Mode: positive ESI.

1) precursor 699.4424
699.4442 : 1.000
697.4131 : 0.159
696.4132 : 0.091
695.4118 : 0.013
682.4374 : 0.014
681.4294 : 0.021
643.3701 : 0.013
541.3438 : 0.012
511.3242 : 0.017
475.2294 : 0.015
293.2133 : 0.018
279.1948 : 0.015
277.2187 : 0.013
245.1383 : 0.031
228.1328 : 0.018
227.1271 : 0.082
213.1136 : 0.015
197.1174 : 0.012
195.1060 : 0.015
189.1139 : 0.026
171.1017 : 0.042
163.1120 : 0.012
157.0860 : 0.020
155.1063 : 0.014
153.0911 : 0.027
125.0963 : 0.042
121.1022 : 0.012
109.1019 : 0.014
Fragments with one fitting formula: 171.1017 C9H15O3+, 163.1120 C11H15O+, 157.0860 C8H13O3+. No confident formula. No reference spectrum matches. Retention time: 7.2 min.

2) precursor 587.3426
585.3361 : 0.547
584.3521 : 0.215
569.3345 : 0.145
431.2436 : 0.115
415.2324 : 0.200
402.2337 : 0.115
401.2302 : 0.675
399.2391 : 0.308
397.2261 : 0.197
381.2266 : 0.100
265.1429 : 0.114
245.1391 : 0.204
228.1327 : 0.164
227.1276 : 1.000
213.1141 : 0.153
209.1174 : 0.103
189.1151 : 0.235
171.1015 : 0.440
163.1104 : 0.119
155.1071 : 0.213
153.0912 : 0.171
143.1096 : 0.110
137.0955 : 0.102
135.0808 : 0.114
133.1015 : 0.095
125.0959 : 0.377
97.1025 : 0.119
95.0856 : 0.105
Tentative composition C30H51O11+. Retention time: 6.8 min.

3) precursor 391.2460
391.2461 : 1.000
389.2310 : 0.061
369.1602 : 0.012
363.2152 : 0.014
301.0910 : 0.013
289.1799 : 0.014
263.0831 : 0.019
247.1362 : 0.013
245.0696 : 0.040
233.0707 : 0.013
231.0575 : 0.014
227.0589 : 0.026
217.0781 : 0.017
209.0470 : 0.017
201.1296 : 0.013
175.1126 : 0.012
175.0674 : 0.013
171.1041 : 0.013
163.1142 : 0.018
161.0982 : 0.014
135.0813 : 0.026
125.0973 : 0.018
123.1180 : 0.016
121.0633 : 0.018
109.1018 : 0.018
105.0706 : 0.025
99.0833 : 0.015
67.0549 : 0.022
Neutral losses: C2H4 to 363.2152. Peaks explained: 135.0813 C9H11O+, 121.0633 C6H10NaO+, 105.0706 C8H9+, 67.0549 C5H7+. Tentative composition C21H36NaO5+. Retention time: 6.9 min.

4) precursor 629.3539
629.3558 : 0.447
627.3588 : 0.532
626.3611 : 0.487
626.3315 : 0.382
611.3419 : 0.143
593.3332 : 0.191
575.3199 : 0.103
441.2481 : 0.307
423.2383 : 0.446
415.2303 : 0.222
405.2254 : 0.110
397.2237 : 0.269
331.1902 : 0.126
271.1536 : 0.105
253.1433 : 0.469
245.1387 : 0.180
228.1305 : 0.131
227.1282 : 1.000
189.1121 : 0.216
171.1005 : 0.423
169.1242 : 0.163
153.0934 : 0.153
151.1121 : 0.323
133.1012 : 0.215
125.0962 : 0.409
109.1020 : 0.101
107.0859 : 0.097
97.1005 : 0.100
Neutral losses: 2 H2O to 593.3332. Fragments with one fitting formula: 151.1121 C10H15O+, 133.1012 C10H13+, 107.0859 C8H11+. No confident formula. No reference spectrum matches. Retention time: 6.7 min.

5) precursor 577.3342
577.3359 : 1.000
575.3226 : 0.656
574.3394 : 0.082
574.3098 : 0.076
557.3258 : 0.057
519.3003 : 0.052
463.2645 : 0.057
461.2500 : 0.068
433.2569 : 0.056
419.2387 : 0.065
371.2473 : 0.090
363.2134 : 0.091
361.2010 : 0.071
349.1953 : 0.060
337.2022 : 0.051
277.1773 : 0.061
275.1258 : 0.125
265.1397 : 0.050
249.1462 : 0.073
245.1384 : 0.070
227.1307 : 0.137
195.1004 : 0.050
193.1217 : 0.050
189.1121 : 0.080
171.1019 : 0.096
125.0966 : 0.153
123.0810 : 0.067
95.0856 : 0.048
Fragments with one fitting formula: 171.1019 C9H15O3+, 123.0810 C8H11O+, 95.0856 C7H11+. No confident formula. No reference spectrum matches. Retention time: 6.9 min.

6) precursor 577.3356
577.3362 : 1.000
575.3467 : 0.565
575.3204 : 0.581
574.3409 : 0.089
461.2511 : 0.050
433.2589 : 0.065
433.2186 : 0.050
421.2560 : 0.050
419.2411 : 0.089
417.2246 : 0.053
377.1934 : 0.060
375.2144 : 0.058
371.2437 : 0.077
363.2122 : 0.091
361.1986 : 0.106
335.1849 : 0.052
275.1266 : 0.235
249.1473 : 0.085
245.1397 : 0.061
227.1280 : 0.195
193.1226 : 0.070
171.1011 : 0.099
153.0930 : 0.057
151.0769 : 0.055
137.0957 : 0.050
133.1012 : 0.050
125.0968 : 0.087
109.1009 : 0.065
Fragments with one fitting formula: 133.1012 C10H13+, 109.1009 C8H13+. No confident formula. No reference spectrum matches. Retention time: 6.9 min.

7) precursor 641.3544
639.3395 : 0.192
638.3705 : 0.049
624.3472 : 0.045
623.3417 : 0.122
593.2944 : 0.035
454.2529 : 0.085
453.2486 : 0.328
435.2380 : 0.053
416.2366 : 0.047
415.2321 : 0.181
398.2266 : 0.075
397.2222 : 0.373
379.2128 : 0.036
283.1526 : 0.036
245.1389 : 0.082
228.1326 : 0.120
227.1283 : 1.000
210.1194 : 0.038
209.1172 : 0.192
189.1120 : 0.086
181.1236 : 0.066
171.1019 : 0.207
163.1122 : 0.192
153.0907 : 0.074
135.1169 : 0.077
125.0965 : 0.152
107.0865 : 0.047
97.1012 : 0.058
Fragments with one fitting formula: 171.1019 C9H15O3+, 163.1122 C11H15O+, 135.1169 C10H15+, 97.1012 C7H13+. No confident formula. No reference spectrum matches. Retention time: 6.8 min.

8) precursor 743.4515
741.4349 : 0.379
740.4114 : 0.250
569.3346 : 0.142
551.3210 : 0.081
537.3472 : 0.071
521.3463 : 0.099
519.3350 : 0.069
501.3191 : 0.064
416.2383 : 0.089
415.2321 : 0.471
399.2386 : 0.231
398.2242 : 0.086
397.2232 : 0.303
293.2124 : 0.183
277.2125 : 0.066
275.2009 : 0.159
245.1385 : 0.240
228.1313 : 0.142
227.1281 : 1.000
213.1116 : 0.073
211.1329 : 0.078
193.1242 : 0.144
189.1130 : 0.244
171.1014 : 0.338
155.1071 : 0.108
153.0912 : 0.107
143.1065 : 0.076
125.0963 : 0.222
Fragments with one fitting formula: 171.1014 C9H15O3+, 155.1071 C9H15O2+, 153.0912 C9H13O2+, 143.1065 C8H15O2+. No confident formula. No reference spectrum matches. Retention time: 7.1 min.

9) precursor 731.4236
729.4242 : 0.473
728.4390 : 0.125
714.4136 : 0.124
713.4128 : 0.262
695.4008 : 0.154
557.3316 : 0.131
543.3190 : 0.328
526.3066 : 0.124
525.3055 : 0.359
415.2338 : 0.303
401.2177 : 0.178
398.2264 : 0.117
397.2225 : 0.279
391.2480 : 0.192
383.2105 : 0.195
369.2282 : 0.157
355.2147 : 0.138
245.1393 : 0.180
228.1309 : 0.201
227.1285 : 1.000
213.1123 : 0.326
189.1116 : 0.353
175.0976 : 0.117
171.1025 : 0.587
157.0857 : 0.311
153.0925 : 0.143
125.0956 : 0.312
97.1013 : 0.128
Neutral losses: H2O to 713.4128. Fragments: 543.3190 C28H47O10+, 525.3055 C28H45O9+, 227.1285 C12H19O4+, 213.1123 C11H17O4+, 189.1116 C9H17O4+, 171.1025 C9H15O3+. Tentative composition C37H63O14+. Retention time: 7.1 min.

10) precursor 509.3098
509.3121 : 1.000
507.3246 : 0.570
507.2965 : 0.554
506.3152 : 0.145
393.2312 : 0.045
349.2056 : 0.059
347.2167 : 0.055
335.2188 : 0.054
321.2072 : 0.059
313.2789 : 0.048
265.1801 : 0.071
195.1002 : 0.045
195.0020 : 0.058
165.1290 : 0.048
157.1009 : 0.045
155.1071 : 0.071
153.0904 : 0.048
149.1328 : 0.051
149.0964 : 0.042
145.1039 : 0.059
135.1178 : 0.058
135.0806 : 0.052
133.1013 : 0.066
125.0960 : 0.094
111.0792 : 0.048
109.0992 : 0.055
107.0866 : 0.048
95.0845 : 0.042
Fragments with one fitting formula: 155.1071 C9H15O2+, 149.1328 C11H17+, 149.0964 C10H13O+, 135.0806 C9H11O+, 133.1013 C10H13+. No confident formula. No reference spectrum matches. Retention time: 7.1 min.

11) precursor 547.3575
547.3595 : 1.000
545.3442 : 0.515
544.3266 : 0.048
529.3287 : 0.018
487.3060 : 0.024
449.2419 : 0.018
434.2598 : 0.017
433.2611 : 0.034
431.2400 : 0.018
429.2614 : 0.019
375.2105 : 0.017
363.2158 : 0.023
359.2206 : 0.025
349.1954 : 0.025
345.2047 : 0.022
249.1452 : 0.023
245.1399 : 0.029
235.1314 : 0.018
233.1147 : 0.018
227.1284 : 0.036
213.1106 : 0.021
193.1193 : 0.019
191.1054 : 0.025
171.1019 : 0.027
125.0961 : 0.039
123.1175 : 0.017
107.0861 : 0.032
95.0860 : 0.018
Fragments with one fitting formula: 171.1019 C9H15O3+, 107.0861 C8H11+. No confident formula. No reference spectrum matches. Retention time: 6.8 min.

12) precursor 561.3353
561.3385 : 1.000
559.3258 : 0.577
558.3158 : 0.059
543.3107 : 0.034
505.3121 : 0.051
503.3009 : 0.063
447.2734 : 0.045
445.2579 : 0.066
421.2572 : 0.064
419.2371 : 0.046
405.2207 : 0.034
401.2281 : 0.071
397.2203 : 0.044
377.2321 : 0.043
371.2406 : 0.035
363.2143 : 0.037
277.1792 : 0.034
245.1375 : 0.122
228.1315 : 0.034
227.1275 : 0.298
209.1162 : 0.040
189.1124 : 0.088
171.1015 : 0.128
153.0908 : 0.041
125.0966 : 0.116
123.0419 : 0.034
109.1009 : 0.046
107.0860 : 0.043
Fragments with one fitting formula: 171.1015 C9H15O3+, 109.1009 C8H13+, 107.0860 C8H11+. No confident formula. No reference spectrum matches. Retention time: 6.8 min.

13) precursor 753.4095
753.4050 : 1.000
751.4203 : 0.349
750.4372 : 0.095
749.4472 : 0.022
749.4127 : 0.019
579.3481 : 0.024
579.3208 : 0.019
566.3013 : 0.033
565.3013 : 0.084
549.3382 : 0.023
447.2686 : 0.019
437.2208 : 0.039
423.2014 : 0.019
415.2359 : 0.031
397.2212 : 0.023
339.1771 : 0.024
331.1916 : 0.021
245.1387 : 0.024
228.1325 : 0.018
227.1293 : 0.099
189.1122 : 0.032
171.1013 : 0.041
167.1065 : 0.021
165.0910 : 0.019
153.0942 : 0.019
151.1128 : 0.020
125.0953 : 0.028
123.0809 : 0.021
Fragments with one fitting formula: 171.1013 C9H15O3+, 123.0809 C8H11O+. No confident formula. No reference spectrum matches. Retention time: 7.1 min.

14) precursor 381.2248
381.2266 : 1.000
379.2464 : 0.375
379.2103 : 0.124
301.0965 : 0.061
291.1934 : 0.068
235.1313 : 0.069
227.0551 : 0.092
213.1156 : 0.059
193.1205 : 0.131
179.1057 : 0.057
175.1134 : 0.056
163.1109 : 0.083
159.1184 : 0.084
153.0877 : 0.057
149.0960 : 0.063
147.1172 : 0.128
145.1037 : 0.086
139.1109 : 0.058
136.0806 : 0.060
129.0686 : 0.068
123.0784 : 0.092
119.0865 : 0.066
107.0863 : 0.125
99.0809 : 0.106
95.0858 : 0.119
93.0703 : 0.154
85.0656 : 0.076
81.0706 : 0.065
Fragments with one fitting formula: 149.0960 C10H13O+, 147.1172 C11H15+, 99.0809 C6H11O+, 95.0858 C7H11+, 93.0703 C7H9+. No confident formula. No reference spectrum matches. Retention time: 7.0 min.

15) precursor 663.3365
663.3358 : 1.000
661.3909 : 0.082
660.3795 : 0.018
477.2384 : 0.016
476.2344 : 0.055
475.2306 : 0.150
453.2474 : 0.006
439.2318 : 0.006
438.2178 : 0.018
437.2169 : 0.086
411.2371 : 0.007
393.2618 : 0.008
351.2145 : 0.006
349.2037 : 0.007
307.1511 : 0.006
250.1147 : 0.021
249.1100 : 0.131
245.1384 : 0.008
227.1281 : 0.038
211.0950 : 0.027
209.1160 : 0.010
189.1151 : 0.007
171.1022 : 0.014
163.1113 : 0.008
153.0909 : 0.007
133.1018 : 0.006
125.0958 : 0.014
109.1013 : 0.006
Fragments with one fitting formula: 171.1022 C9H15O3+. No confident formula. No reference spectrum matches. Retention time: 6.7 min.

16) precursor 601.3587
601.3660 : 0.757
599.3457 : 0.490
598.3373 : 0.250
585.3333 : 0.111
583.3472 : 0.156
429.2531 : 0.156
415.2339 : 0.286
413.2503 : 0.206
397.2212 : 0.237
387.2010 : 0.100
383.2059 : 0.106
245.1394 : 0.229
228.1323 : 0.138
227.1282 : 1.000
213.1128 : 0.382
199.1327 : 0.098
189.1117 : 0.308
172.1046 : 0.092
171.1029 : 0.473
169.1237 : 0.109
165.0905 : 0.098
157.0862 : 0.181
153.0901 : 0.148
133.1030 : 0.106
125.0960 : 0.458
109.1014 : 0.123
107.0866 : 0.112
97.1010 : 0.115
Fragments with one fitting formula: 157.0862 C8H13O3+, 109.1014 C8H13+, 97.1010 C7H13+. No confident formula. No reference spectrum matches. Retention time: 6.9 min.

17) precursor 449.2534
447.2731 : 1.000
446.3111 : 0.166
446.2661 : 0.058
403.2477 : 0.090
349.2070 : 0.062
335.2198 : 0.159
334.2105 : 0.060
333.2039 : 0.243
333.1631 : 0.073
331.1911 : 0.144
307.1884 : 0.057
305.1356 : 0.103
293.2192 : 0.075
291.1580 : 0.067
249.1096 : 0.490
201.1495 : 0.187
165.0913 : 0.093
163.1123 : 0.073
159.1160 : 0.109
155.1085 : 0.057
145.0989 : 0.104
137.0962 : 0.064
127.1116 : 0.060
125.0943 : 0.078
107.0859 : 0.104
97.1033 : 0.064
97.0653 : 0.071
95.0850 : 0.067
Tentative composition C25H37O7+. Retention time: 7.2 min.

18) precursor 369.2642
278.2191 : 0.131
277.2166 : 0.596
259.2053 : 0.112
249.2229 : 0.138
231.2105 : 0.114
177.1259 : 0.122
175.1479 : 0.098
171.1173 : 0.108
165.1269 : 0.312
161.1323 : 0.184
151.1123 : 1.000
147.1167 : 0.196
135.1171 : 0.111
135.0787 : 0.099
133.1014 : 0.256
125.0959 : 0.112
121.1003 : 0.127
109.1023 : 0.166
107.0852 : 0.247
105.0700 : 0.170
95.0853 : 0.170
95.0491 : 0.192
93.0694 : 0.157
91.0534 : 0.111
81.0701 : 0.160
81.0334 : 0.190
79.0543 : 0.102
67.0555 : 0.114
Fragment formulas: 277.2166 C18H29O2+, 151.1123 C10H15O+. Likely the lipid MG 18:3;O (C21H36O5, [M+H]+). Retention time: 7.0 min.

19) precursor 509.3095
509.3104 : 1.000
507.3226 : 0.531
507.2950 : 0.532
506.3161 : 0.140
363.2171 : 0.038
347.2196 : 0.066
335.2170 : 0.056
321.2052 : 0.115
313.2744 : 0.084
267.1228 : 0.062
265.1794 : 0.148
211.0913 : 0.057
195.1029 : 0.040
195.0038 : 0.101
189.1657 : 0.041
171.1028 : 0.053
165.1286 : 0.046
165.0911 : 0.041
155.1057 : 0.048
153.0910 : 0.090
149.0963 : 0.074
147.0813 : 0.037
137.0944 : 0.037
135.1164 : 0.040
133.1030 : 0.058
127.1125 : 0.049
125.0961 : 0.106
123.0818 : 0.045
Fragments with one fitting formula: 149.0963 C10H13O+. No confident formula. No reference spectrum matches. Retention time: 7.1 min.

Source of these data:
Source: Homo sapiens
Acquired on: maXis
Preparation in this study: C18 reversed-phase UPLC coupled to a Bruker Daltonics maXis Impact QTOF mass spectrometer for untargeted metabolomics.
Sample: method: C18 RP-UPLC, Bruker maXis Impact
Study: ONR Fecal match - ONR Plasma match
Repository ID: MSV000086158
